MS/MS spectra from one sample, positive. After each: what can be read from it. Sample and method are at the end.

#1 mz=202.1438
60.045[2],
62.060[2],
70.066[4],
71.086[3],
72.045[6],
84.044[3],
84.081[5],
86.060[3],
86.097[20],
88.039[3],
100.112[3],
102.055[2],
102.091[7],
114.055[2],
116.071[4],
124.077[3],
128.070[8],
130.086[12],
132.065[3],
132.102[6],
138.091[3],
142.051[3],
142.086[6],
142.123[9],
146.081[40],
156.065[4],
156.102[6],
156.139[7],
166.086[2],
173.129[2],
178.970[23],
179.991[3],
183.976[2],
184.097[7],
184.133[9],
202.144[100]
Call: C10H20NO3+; most likely C10H19NO3 as [M+H]+. No structure assigned. Retention time: 0.5 min.
Annotated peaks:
60.045 C2H6NO+
62.060 C2H8NO+
70.066 C4H8N+
71.086 C5H11+
72.045 C3H6NO+
84.044 C4H6NO+
84.081 C5H10N+
86.060 C4H8NO+
86.097 C5H12N+
88.039 C3H6NO2+
100.112 C6H14N+
102.055 C4H8NO2+
102.091 C5H12NO+
114.055 C5H8NO2+ (C5H12O lost)
116.071 C5H10NO2+ (C5H10O lost)
124.077 C7H10NO+ (C3H10O2 lost)
128.070 C6H10NO2+ (C4H10O lost)
130.086 C6H12NO2+ (C4H8O lost)
132.065 C5H10NO3+ (C5H10 lost)
132.102 C6H14NO2+ (C4H6O lost)
138.091 C8H12NO+ (C2H8O2 lost)
142.086 C7H12NO2+ (C3H8O lost)
142.123 C8H16NO+ (C2H4O2 lost)
146.081 C6H12NO3+ (C4H8 lost)
156.102 C8H14NO2+ (C2H6O lost)
156.139 C9H18NO+ (CH2O2 lost)
184.133 C10H18NO2+ (H2O lost)
202.144 C10H20NO3+ (precursor)

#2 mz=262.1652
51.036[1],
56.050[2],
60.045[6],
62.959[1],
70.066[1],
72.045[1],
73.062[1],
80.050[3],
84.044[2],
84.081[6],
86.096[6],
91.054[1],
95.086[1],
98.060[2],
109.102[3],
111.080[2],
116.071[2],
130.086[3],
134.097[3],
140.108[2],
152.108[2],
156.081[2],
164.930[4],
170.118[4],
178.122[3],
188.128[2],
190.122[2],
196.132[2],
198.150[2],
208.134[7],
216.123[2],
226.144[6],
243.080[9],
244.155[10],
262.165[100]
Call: Tentative composition C12H24NO5+. Retention time: 0.5 min.
Annotated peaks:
56.050 C3H6N+
60.045 C2H6NO+
70.066 C4H8N+
72.045 C3H6NO+
80.050 C5H6N+
84.044 C4H6NO+
84.081 C5H10N+
86.096 C5H12N+
91.054 C7H7+
95.086 C7H11+
98.060 C5H8NO+
109.102 C8H13+
111.080 C7H11O+
116.071 C5H10NO2+
130.086 C6H12NO2+
134.097 C9H12N+
140.108 C8H14NO+
152.108 C9H14NO+
170.118 C9H16NO2+ (C3H8O3 lost)
178.122 C11H16NO+ (CH8O4 lost)
188.128 C9H18NO3+ (C3H6O2 lost)
190.122 C12H16NO+ (H8O4 lost)
198.150 C11H20NO2+ (CH2O2 + H2O lost)
208.134 C12H18NO2+ (3 H2O lost)
216.123 C10H18NO4+ (C2H6O lost)
226.144 C12H20NO3+ (2 H2O lost)
244.155 C12H22NO4+ (H2O lost)
262.165 C12H24NO5+ (precursor)

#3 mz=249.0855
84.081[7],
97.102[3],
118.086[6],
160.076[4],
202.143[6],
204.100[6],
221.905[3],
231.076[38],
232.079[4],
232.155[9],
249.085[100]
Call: Composition C10H14N2NaO4+; not identified further. This ion alone may not settle the call. Retention time: 0.5 min.

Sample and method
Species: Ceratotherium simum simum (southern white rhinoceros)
Instrument: Q Exactive
Study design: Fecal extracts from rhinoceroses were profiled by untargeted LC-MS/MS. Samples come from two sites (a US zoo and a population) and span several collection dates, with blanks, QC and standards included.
Sample metadata: health: healthy; setting: zoo; extract: methanol-water (1:1); material: feces; sex: female; latitude and longitude as deposited: 32.88 N, 117.23 W; method: C18 reverse phase, positive ESI, Q Exactive
Title: SD Zoo - Rhino fecal samples 2019
Accession: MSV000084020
